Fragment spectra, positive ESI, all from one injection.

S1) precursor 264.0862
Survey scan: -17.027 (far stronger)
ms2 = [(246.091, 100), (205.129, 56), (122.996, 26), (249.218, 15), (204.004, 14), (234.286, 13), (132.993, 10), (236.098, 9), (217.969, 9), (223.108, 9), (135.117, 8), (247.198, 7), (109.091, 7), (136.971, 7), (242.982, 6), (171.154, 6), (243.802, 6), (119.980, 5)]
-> Best ion formula, uncertain: C13H14NO5+. This ion alone may not settle the call. Much of the strong signal is not assigned to this ion. Retention 71.5 min. Energy setting: 35.

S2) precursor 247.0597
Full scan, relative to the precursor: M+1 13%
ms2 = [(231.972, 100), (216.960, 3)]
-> The ion is C13H11O5+. A better scan would help confirm this. Much of the strong signal is not assigned to this ion. Retention 71.7 min. Energy setting: 35.

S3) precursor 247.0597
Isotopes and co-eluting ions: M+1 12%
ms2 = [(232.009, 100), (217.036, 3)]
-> The ion is C13H11O5+. A better scan would help confirm this. Much of the strong signal is not assigned to this ion. Retention 71.7 min. Energy setting: 35.

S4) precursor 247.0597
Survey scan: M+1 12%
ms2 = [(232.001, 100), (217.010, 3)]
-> Best ion formula, uncertain: C13H11O5+. Much of the strong signal is not assigned to this ion. Retention 71.7 min. Energy setting: 35.

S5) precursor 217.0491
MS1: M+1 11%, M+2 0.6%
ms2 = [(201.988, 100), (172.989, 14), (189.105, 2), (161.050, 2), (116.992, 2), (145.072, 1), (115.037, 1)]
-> The ion is C12H9O4+. A better scan would help confirm this. Much of the strong signal is not assigned to this ion. Retention 71.9 min. Energy setting: 35.

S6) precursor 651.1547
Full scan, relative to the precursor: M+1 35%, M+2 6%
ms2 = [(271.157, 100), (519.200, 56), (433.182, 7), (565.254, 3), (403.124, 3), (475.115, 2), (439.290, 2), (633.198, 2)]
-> The ion is C29H31O17+. A better scan would help confirm this. Retention 72.4 min. Energy setting: 35.

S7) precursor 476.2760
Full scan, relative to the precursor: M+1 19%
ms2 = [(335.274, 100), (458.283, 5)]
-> Probably LPE 18:3, C23H42NO7P, as [M+H]+. A better scan would help confirm this. Estimated probability 0.77. Retention 73.6 min. Energy setting: 35.

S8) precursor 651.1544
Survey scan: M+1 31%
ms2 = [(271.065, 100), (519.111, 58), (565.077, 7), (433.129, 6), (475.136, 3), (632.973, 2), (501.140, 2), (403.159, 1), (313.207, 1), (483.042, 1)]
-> The ion is C29H31O17+. A better scan would help confirm this. Retention 74.3 min. Energy setting: 35.

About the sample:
Listed for the study as a whole: Petroselinum crispum, blank sample
MS platform: LTQ-FT (Thermo Fisher Scientific)
This injection: cultivar: Paramount; treatment: greenhouse grown, 34S labeled; tissue: shoot; organism: Petroselinum crispum
Title: LC-MS analysis of parsley
